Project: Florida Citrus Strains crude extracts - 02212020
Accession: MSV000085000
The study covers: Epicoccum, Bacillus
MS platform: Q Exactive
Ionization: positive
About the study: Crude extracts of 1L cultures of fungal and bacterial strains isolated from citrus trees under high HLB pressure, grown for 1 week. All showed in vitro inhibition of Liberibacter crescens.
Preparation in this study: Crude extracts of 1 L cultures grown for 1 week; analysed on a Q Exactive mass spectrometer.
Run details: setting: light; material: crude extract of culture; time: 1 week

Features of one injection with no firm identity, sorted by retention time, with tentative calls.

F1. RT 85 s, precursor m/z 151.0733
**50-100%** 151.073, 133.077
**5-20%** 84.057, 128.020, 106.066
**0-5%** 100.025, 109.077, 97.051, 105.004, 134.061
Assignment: Fragments with one fitting formula: 106.066 C7H8N+.

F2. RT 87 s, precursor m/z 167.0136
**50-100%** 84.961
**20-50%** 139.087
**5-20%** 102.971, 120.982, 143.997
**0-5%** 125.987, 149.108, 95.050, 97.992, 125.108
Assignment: Likely inorganic or metal-containing ion.

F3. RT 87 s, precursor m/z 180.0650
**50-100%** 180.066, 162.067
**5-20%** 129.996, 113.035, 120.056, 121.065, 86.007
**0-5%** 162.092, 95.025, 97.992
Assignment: Fragments with one fitting formula: 121.065 C8H9O+, 120.056 C6H6N3+, 113.035 C4H5N2O2+.

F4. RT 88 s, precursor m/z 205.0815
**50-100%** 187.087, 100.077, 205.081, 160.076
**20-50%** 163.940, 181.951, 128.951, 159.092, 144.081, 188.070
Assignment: Ion formula probably C6H10N6NaO+.

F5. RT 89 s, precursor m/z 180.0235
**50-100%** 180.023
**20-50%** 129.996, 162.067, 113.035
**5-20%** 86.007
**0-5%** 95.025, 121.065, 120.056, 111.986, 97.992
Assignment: Fragments with one fitting formula: 120.056 C6H6N3+, 95.025 C4H3N2O+.

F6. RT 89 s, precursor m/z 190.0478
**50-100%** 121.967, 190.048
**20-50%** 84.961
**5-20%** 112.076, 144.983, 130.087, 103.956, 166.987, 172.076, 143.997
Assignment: No confident match or formula.

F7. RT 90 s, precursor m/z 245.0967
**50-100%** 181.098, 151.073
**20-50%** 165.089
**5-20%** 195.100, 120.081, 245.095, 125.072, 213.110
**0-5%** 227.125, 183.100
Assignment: C10H17N2O3S+; most likely C10H16N2O3S as [M+H]+. No structure assigned. Some main peaks are unassigned, so the spectrum may be mixed.

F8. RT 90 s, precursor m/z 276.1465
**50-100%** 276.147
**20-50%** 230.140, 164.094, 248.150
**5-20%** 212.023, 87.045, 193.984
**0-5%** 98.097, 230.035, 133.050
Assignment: Fragments with one fitting formula: 164.094 C7H10N5+, 133.050 C5H9O4+, 98.097 C6H12N+, 87.045 C4H7O2+.
